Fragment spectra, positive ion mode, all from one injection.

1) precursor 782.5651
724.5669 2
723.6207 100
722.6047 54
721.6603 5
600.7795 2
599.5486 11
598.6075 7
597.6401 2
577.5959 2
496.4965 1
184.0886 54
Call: Best ion formula, uncertain: C44H81NO8P+. This scan alone may not settle the call. Much of the strong signal is not assigned to this ion. tR 1140 s.

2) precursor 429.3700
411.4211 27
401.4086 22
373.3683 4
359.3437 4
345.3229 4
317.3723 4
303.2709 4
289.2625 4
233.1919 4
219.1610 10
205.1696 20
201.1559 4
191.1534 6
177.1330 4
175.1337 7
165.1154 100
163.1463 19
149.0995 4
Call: Composition C29H49O2+; not identified further. This scan alone may not settle the call. Much of the strong signal is not assigned to this ion. tR 1145 s.

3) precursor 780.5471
721.4755 16 C39H71NaO8P+ (loss of C3H9N)
597.4837 76
575.5018 46
502.3311 2
480.5056 2
465.2384 5
461.9361 2
453.7710 2
411.4060 2
291.7018 2
263.2365 2
259.7100 2
239.2382 3
194.0571 2
146.9815 100 C2H5NaO4P+
109.1009 2
108.0409 2
98.9856 2
Call: Ion C42H80NNaO8P+, likely [M+Na]+ of C42H80NO8P; structure open. tR 1149 s.

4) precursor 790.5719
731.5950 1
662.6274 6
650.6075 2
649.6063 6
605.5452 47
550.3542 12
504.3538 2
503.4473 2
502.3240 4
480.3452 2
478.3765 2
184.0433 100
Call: Tentatively the lipid PC O-38:7 (C46H81NO7P, [M]+). This scan alone may not settle the call. tR 1153 s.

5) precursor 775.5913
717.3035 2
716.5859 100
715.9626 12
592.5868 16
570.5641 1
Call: Best ion formula, uncertain: C42H84N2O8P+. This scan alone may not settle the call. tR 1166 s.

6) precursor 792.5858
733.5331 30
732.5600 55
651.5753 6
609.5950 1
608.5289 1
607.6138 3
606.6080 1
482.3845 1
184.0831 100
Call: Best ion formula, uncertain: C46H83NO7P+. This scan alone may not settle the call. tR 1170 s.

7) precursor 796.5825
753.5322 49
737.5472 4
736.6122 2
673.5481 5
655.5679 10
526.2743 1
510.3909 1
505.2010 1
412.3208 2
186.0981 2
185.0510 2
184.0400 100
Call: Best ion formula, uncertain: C45H83NO8P+. This scan alone may not settle the call. tR 1193 s.

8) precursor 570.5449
570.5457 100 C35H72NO4+ precursor
272.2958 22
254.2857 9
225.2209 18 C15H29O+
151.1481 3 C11H19+
149.1321 9 C11H17+
137.1326 5 C10H17+
135.1165 21 C10H15+
123.1165 13 C9H15+
121.1008 20 C9H13+
111.1168 8 C8H15+
110.1072 3
109.1008 23 C8H13+
107.0851 6 C8H11+
97.1010 11 C7H13+
96.0914 4
95.0850 39 C7H11+
93.0694 5 C7H9+
Call: Best ion formula, uncertain: C35H72NO4+. This scan alone may not settle the call. tR 1195 s.

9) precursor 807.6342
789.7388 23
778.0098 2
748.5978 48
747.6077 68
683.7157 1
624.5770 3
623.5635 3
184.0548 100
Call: Best ion formula, uncertain: C47H88N2O6P+. This scan alone may not settle the call. Much of the strong signal is not assigned to this ion. tR 1200 s.

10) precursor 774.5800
756.6132 16
745.5801 1
650.6649 3
633.6115 4
390.3007 100 C24H40NO3+
385.2971 28 C25H39NO2+•
292.3632 1
186.1583 5
185.0782 13
184.0418 48
Call: Best ion formula, uncertain: C46H81NO6P+. This scan alone may not settle the call. tR 1205 s.

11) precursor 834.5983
775.5611 13 C46H80O7P+ (loss of C2H5NO)
774.5905 17 C47H83O6P+•
773.6674 2
651.5625 2
650.5833 1
550.3433 2
524.4177 2
184.0431 100
Call: Best ion formula, uncertain: C48H85NO8P+. This scan alone may not settle the call. tR 1212 s.

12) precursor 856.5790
856.5799 3 C48H84NNaO8P+ precursor
797.5082 15 C45H75NaO8P+ (loss of C3H9N)
673.5149 100
651.5334 18 C43H71O4+
513.2368 4
469.2684 2
146.9815 32 C2H5NaO4P+
Call: Tentatively the lipid PC 40:6 (C48H84NO8P, [M+Na]+). tR 1219 s.

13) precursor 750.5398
732.5631 17
721.2914 4
609.5237 3
484.3590 1
390.9181 2
390.2535 100
387.3378 5
364.2828 12 C22H38NO3+
361.2921 22
292.3022 1
Call: Best ion formula, uncertain: C43H77NO7P+. Class: Glycerophospholipids. tR 1222 s.

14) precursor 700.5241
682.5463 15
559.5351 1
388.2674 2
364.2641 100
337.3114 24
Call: Best ion formula, uncertain: C39H75NO7P+. tR 1235 s.

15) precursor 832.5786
832.5794 5 C46H84NNaO8P+ precursor
773.5065 17 C43H75NaO8P+ (loss of C3H9N)
649.5147 100
627.5324 16
506.3549 1
489.2365 4 C25H39NaO6P+
469.2685 1
341.3044 9 C21H41O3+
203.1785 1
146.9814 44 C2H5NaO4P+
109.1004 1
Call: Tentatively the lipid PC 38:4 (C46H84NO8P, [M+Na]+). tR 1244 s.

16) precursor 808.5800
808.5813 45 C44H84NNaO8P+ precursor
749.5084 58 C41H75NaO8P+ (loss of C3H9N)
631.9628 3
625.5153 100
603.5319 28
465.2283 4
419.3633 3
416.3680 4
350.3442 4
339.0598 3
325.2589 4
297.1974 3
233.2101 3
146.9814 58 C2H5NaO4P+
118.9640 3
Call: Best ion formula, uncertain: C44H84NNaO8P+. Class: Glycerophospholipids. tR 1255 s.

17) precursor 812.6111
793.8156 3
753.4609 4
752.5792 30
751.6129 8
631.7435 1
628.6277 3
627.6280 1
550.4160 1
186.1395 1
185.0904 5
184.0241 100 C7H6NO5+
Call: Ion C46H87NO8P+, likely [M+H]+ of C46H86NO8P; structure open. This scan alone may not settle the call. tR 1259 s.

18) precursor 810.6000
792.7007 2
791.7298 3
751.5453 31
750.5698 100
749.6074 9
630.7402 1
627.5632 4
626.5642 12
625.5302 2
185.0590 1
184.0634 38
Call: Best ion formula, uncertain: C46H85NO8P+. Much of the strong signal is not assigned to this ion. tR 1267 s.

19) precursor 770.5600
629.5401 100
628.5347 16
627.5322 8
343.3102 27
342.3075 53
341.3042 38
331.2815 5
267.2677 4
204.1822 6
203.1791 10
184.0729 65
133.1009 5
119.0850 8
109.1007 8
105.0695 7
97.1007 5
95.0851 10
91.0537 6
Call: Losses from the precursor: C2H8NO4P to 629.5401. Low-mass fragments fit 133.1009 C10H13+, 119.0850 C9H11+, 109.1007 C8H13+, 105.0695 C8H9+, 97.1007 C7H13+, 95.0851 C7H11+, 91.0537 C7H7+. tR 1268 s.

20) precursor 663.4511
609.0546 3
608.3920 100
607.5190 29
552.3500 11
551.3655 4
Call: Composition C42H64O4P+; not identified further. This scan alone may not settle the call. Much of the strong signal is not assigned to this ion. tR 1270 s.

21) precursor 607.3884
607.3908 2 C38H56O4P+ precursor
551.3279 27 C34H48O4P+ (loss of C4H8)
495.2649 100 C30H40O4P+
439.2024 23 C26H32O4P+
383.1399 3
Call: Ion C38H56O4P+, likely [M+H]+ of C38H55O4P; structure open. Class: Organic phosphoric acids and derivatives. tR 1273 s.
Structure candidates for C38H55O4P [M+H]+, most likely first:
- 16% CC(C)(C)c1ccc(OP(=O)(Oc2ccc(C(C)(C)C)cc2C(C)(C)C)Oc2ccc(C(C)(C)C)cc2C(C)(C)C)cc1 (in silico)
- 4% (2-tert-butylphenyl) bis(2,4-ditert-butylphenyl) phosphate, CC(C)(C)c1ccc(OP(=O)(Oc2ccccc2C(C)(C)C)Oc2ccc(C(C)(C)C)cc2C(C)(C)C)c(C(C)(C)C)c1
- 80% none of these

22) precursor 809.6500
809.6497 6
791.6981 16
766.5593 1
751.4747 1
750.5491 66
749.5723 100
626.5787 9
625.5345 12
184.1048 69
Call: Best ion formula, uncertain: C47H90N2O6P+. This scan alone may not settle the call. Much of the strong signal is not assigned to this ion. tR 1275 s.

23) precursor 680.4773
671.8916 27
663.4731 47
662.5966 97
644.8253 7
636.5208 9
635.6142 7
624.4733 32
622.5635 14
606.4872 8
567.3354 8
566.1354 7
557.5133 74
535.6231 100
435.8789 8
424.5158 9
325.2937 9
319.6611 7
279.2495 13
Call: Best ion formula, uncertain: C42H67NO4P+. This ion alone may not settle the call. tR 1276 s.

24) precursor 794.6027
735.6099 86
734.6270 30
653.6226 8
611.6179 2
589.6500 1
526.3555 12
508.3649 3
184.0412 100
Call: Best ion formula, uncertain: C46H85NO7P+. tR 1299 s.

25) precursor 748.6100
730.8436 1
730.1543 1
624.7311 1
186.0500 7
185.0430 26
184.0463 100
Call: Best ion formula, uncertain: C42H85NO7P+. The selected precursor is its M+2 isotope peak. tR 1303 s.

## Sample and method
Organism: Homo sapiens
Instrument: LTQ Velos ETD
Study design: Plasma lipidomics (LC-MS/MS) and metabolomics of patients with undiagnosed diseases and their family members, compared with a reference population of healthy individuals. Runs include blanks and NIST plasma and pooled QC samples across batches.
Sample: material: blood plasma; method: LC-MS/MS lipidomics, positive mode
Data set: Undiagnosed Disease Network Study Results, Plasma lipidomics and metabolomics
